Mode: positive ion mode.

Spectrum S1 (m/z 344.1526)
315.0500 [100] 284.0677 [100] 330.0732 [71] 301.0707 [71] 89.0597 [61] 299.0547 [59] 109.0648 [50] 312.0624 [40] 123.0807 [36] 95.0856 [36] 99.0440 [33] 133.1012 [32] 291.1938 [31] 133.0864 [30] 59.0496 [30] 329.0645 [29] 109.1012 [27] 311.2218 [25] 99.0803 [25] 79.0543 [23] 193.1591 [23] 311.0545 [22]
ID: By mass alone: 133.1012 C10H13+, 133.0864 C6H13O3+, 123.0807 C8H11O+, 109.1012 C8H13+, 109.0648 C7H9O+, 99.0803 C6H11O+, 99.0440 C5H7O2+, 95.0856 C7H11+, 89.0597 C4H9O2+, 79.0543 C6H7+, 59.0496 C3H7O+. Possible markers: 133.0864 (polyethylene glycol unit), 89.0597 (polyethylene glycol unit). No formula scored well. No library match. Observed at 208 s.

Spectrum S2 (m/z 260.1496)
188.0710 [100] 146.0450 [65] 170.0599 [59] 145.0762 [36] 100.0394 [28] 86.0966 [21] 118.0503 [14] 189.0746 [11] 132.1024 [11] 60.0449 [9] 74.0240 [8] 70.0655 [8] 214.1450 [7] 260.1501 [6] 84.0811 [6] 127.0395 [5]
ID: Likely formula C12H21NO5 ([M+H]+, ion C12H22NO5+). Some main peaks are unassigned, so the spectrum may be mixed. Observed at 123 s.

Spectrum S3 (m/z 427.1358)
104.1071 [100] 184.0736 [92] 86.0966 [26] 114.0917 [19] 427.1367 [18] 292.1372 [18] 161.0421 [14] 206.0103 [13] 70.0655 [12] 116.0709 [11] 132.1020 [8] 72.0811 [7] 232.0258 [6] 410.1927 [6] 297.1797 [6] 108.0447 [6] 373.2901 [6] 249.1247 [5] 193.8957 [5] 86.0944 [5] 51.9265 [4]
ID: By mass alone: 132.1020 C6H14NO2+, 116.0709 C5H10NO2+, 114.0917 C6H12NO+, 108.0447 C6H6NO+, 104.1071 C5H14NO+, 86.0966 C5H12N+, 72.0811 C4H10N+, 70.0655 C4H8N+. Possible markers: 104.1071 (choline). No formula scored well. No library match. Observed at 155 s.

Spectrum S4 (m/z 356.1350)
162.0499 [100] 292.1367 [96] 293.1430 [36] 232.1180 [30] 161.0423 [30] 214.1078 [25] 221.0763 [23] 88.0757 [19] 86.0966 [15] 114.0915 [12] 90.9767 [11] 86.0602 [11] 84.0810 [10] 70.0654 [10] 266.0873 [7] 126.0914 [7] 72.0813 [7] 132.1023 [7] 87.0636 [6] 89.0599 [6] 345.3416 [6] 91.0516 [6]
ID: By mass alone: 132.1023 C6H14NO2+, 126.0914 C7H12NO+, 114.0915 C6H12NO+, 89.0599 C4H9O2+, 88.0757 C4H10NO+, 86.0966 C5H12N+, 86.0602 C4H8NO+, 84.0810 C5H10N+, 72.0813 C4H10N+, 70.0654 C4H8N+. No formula scored well. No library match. Observed at 158 s.

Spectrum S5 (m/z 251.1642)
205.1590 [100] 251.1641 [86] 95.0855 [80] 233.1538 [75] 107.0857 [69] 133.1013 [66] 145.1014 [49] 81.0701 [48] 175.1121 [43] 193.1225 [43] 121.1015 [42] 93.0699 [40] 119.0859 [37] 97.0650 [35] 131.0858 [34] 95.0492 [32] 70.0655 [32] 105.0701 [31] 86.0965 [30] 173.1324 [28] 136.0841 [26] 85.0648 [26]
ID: Mass differences fit H2O to 233.1538, CH2O2 to 205.1590. By mass alone: 173.1324 C13H17+, 145.1014 C11H13+, 133.1013 C10H13+, 131.0858 C10H11+, 121.1015 C9H13+, 119.0859 C9H11+, 107.0857 C8H11+, 105.0701 C8H9+, 97.0650 C6H9O+, 95.0855 C7H11+, 95.0492 C6H7O+, 93.0699 C7H9+, 86.0965 C5H12N+, 85.0648 C5H9O+, 81.0701 C6H9+, 70.0655 C4H8N+. Possible markers: 86.0965 (leucine or isoleucine immonium), 70.0655 (proline immonium). No formula scored well. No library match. Observed at 140 s.

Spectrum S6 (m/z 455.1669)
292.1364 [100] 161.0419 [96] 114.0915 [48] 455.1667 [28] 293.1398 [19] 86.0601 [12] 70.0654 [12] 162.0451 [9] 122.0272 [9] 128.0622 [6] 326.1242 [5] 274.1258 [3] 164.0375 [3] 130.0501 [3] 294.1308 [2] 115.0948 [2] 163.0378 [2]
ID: Formula candidates: C21H31N2O5S2+, score 0.68. Top candidate: [M+H]+ of C21H30N2O5S2. Under C21H31N2O5S2+: fragments: 326.1242 C16H24NO2S2+, 292.1364 C16H22NO2S+, 161.0419 C10H9S+, 122.0272 C3H8NO2S+, 114.0915 C6H12NO+, 86.0601 C4H8NO+, 70.0654 C4H8N+. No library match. Observed at 175 s.

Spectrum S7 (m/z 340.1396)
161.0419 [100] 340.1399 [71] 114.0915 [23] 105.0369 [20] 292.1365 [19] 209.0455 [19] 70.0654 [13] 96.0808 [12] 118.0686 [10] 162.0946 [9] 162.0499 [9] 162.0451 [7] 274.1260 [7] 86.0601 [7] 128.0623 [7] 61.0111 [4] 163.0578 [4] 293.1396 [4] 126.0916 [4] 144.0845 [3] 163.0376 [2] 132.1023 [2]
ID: Mass differences fit CH4S to 292.1365. Formula candidates: C17H26NO2S2+, score 0.76. Top candidate: [M+H]+ of C17H25NO2S2. Under C17H26NO2S2+: peaks explained: 292.1365 C16H22NO2S+, 274.1260 C16H20NOS+, 209.0455 C11H13S2+, 163.0578 C10H11S+, 162.0946 C7H16NOS+, 161.0419 C10H9S+, 118.0686 C5H12NS+, 114.0915 C6H12NO+, 105.0369 C4H9OS+, 96.0808 C6H10N+, 86.0601 C4H8NO+, 70.0654 C4H8N+, 61.0111 C2H5S+. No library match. Observed at 203 s.

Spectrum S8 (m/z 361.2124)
236.1281 [100][C13H18NO3+] 90.9766 [31] 180.1021 [27][C10H14NO2+] 176.1074 [26][C11H14NO+] 134.0966 [25][C9H12N+] 126.0915 [17][C7H12NO+] 237.1316 [15] 83.0857 [10][C6H11+] 194.1179 [9][C11H16NO2+] 158.9642 [9] 218.1173 [8][C13H16NO2+] 238.1435 [7][C13H20NO3+] 97.0648 [5][C6H9O+] 157.0858 [5][C8H13O3+] 99.0440 [4][C5H7O2+] 217.0804 [4] 289.1787 [4] 81.0701 [4] 55.0547 [4] 79.0544 [4] 226.9514 [3] 76.0777 [3]
ID: Tentative composition C20H29N2O4+. A better scan would help confirm this. Observed at 217 s.

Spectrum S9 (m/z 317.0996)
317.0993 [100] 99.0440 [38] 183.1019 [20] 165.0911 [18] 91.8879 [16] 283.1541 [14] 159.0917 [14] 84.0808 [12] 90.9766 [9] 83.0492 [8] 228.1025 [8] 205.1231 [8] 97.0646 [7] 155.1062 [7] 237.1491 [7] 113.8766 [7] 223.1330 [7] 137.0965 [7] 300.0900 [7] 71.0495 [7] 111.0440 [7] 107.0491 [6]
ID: By mass alone: 165.0911 C10H13O2+, 159.0917 C10H11N2+, 137.0965 C9H13O+, 111.0440 C6H7O2+, 107.0491 C7H7O+, 99.0440 C5H7O2+, 97.0646 C6H9O+, 84.0808 C5H10N+, 83.0492 C5H7O+, 71.0495 C4H7O+. Possible markers: 159.0917 (tryptophan immonium), 84.0808 (lysine or pipecolate immonium). No formula scored well. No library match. Observed at 185 s.

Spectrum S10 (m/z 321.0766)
321.0764 [100][C14H18NaO5S+ (precursor)] 111.0805 [13][C7H11O+] 97.0649 [9][C6H9O+] 121.1014 [8][C9H13+] 150.0913 [8] 153.0905 [8][C9H13O2+] 126.0916 [7] 119.0855 [7][C9H11+] 91.8892 [7] 81.0701 [7][C6H9+] 78.9947 [7] 102.1417 [6] 109.0849 [6] 58.0741 [6] 71.0495 [6][C4H7O+] 106.0656 [5] 99.0442 [5][C5H7O2+]
ID: Tentative composition C14H18NaO5S+. Another ion of the same compound would help confirm this. Observed at 208 s.

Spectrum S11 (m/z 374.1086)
161.0420 [100][C10H9S+] 374.1088 [34][C19H21ClN3OS+ (precursor)] 214.0749 [16][C9H13ClN3O+] 196.0642 [12][C9H11ClN3+] 162.0452 [12] 313.1072 [11] 355.1180 [11] 128.0624 [6] 356.1210 [6] 91.8884 [5] 170.0603 [5][C11H8NO+] 314.1111 [4] 81.0701 [3] 155.1067 [3] 178.9402 [3] 142.0771 [3] 136.9213 [3] 173.1334 [3] 132.1020 [3] 136.8768 [2]
ID: Tentative composition C19H21ClN3OS+. Observed at 196 s.

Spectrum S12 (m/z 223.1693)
95.0855 [100][C7H11+] 155.9750 [48] 81.0700 [40][C6H9+] 107.0856 [40][C8H11+] 141.9589 [38] 109.1013 [37][C8H13+] 177.9566 [30] 163.1480 [29][C12H19+] 200.9727 [29] 113.9639 [28] 123.1169 [26][C9H15+] 223.1695 [23][C14H23O2+ (precursor)] 137.9644 [20] 121.1014 [19][C9H13+] 159.9693 [18] 205.1590 [17][C14H21O+] 93.0700 [16][C7H9+] 123.0807 [16][C8H11O+] 156.9827 [15] 165.0548 [15] 99.0442 [14][C5H7O2+] 119.0857 [13][C9H11+]
ID: Likely formula C14H22O2 ([M+H]+, ion C14H23O2+). Observed at 152 s.

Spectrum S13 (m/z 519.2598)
95.0491 [100][C6H7O+] 399.2166 [24][C24H31O5+] 81.0336 [22][C5H5O+] 363.1954 [21] 381.2057 [21][C24H29O4+] 119.0857 [17][C9H11+] 185.0963 [16][C13H13O+] 237.1273 [16][C17H17O+] 59.0496 [15][C3H7O+] 157.1012 [13][C12H13+] 133.1014 [13][C10H13+] 107.0855 [13][C8H11+] 199.1122 [13][C14H15O+] 147.1169 [12][C11H15+] 405.2054 [12][C26H29O4+] 109.0650 [12][C7H9O+] 145.1013 [12][C11H13+] 67.0545 [12][C5H7+] 225.1275 [11][C16H17O+] 171.0807 [11][C12H11O+] 211.1117 [11][C15H15O+] 159.0804 [11][C11H11O+]
ID: Tentative composition C28H39O9+. Observed at 238 s.

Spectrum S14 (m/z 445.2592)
99.0441 [100][C5H7O2+] 71.0495 [43][C4H7O+] 133.1015 [15][C10H13+] 145.1017 [14][C11H13+] 109.1013 [13][C8H13+] 173.1328 [13][C13H17+] 159.0807 [11][C11H11O+] 171.1171 [11][C13H15+] 121.1014 [11][C9H13+] 69.0703 [10][C5H9+] 185.1325 [10][C14H17+] 199.1483 [10][C15H19+] 91.8899 [10] 131.0860 [10][C10H11+] 367.1909 [9][C23H27O4+] 83.0858 [9][C6H11+] 107.0858 [9][C8H11+] 83.0494 [9][C5H7O+] 224.1045 [9] 143.0861 [9][C11H11+] 91.8874 [8] 153.0912 [8][C9H13O2+]
ID: Composition C26H37O6+; not identified further. A better scan would help confirm this. Observed at 224 s.

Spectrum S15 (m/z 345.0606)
345.0605 [100][C17H13O8+ (precursor)] 330.0367 [35][C16H10O8+•] 331.0402 [6] 80.9479 [4] 123.0804 [3] 97.0650 [3] 99.0439 [3][C5H7O2+] 90.9766 [3] 93.0700 [3] 107.0857 [3] 121.0648 [3] 291.1959 [3] 121.1011 [2] 89.0598 [2] 141.0914 [2] 113.0598 [2] 225.2560 [2] 265.8150 [2] 224.0195 [2] 196.9653 [2] 178.2217 [2] 133.0861 [2]
ID: Likely formula C17H12O8 ([M+H]+, ion C17H13O8+). A better scan would help confirm this. Observed at 242 s.
Possible structures for C17H12O8 [M+H]+ (probability): COc1cc2c(=O)oc3c(OC)c(O)cc4c(=O)oc(c1OC)c2c34 (0.18); COc1c(O)cc2oc(-c3ccc4c(c3)OCO4)c(O)c(=O)c2c1O (in silico) (0.03); 5,3',4'-Trihydroxy-3-methoxy-6,7-methylenedioxyflavone, COc1c(-c2ccc(O)c(O)c2)oc2cc3c(c(O)c2c1=O)OCO3 (0.03); none of these (0.76)

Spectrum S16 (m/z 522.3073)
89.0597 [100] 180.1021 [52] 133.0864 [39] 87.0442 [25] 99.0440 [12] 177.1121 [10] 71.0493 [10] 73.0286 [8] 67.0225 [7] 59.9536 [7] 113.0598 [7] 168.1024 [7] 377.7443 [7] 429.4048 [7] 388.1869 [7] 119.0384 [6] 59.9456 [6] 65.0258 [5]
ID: By mass alone: 168.1024 C9H14NO2+, 133.0864 C6H13O3+, 113.0598 C6H9O2+, 99.0440 C5H7O2+, 89.0597 C4H9O2+, 87.0442 C4H7O2+, 73.0286 C3H5O2+, 71.0493 C4H7O+. Possible markers: 133.0864 (polyethylene glycol unit), 89.0597 (polyethylene glycol unit). Formula candidates: C28H44NO8+, score 0.20. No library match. Observed at 193 s.

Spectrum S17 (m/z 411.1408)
411.1407 [100][C19H27N2O4S2+ (precursor)] 292.1365 [60][C16H22NO2S+] 114.0915 [38][C6H12NO+] 193.0145 [28][C10H9S2+] 190.9987 [22][C10H7S2+] 161.0420 [19][C10H9S+] 86.0601 [15][C4H8NO+] 70.0655 [15][C4H8N+] 324.1086 [13][C16H22NO2S2+] 293.1399 [11] 280.0461 [10][C13H14NO2S2+] 367.1508 [9][C18H27N2O2S2+] 202.0690 [9][C12H12NS+] 58.0656 [9][C3H8N+] 176.0533 [5][C10H10NS+] 74.0603 [5][C3H8NO+] 72.0810 [5][C4H10N+] 148.0795 [4][C6H14NOS+] 160.0342 [3] 102.0373 [3][C4H8NS+] 118.0323 [3][C4H8NOS+] 73.0109 [3][C3H5S+]
ID: Likely formula C19H26N2O4S2 ([M+H]+, ion C19H27N2O4S2+). Observed at 134 s.

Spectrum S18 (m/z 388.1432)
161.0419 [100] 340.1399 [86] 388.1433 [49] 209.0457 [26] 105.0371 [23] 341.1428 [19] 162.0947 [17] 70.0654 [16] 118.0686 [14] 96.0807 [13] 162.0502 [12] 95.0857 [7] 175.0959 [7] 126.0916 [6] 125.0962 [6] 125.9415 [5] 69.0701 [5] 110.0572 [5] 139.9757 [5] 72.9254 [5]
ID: Mass differences fit CH4S to 340.1399. By mass alone: 126.0916 C7H12NO+, 125.0962 C8H13O+, 96.0807 C6H10N+, 95.0857 C7H11+, 70.0654 C4H8N+, 69.0701 C5H9+. Possible markers: 70.0654 (proline immonium). No formula scored well. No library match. Observed at 220 s.

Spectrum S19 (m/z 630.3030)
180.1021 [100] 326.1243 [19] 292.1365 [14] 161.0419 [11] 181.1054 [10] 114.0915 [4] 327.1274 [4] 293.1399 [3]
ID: Formula candidates: C33H48N3O5S2+, score 0.24. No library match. Observed at 226 s.

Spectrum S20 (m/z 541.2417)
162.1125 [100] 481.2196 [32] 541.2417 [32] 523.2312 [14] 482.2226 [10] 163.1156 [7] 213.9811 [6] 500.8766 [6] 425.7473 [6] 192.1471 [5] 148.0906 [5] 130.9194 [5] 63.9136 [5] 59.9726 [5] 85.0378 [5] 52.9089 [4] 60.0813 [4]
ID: Composition C28H38NaO9+; not identified further. Another ion of the same compound would help confirm this. Some main peaks are unassigned, so the spectrum may be mixed. Observed at 238 s.

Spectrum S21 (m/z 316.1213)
163.0576 [100][C10H11S+] 253.0893 [88][C13H17O3S+] 281.0843 [37][C14H17O4S+] 209.0633 [30][C11H13O2S+] 191.0528 [21][C11H11OS+] 254.0928 [13] 164.0610 [11] 149.0599 [8][C9H9O2+] 99.0440 [7][C5H7O2+] 210.0665 [5] 282.0874 [5] 130.0780 [4] 97.0649 [4] 165.0536 [4] 255.0851 [3] 151.0578 [3] 181.0681 [3] 192.0563 [2] 123.0806 [2] 101.0598 [2]
ID: Tentative composition C14H22NO5S+. Another ion of the same compound would help confirm this. Observed at 208 s.

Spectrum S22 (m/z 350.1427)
161.0419 [100][C10H9S+] 350.1419 [40][C18H24NO4S+ (precursor)] 172.0969 [16][C8H14NO3+] 162.0455 [12] 235.0942 [12] 70.0654 [7][C4H8N+] 128.0624 [6] 180.1021 [4][C10H14NO2+] 109.0650 [4][C7H9O+] 95.0856 [4] 151.0757 [3] 293.1353 [3] 142.0502 [3] 99.0442 [3] 81.0699 [3] 276.1599 [3] 90.9767 [3] 141.0908 [3] 343.9402 [3] 117.0700 [3] 84.0809 [2] 113.0598 [2]
ID: Tentative composition C18H24NO4S+. Observed at 198 s.
Possible structures for C18H23NO4S [M+H]+ (probability): COC(=O)OC1CN(CCCOCCc2ccc3sccc3c2)C1 (0.39); none of these (0.61)
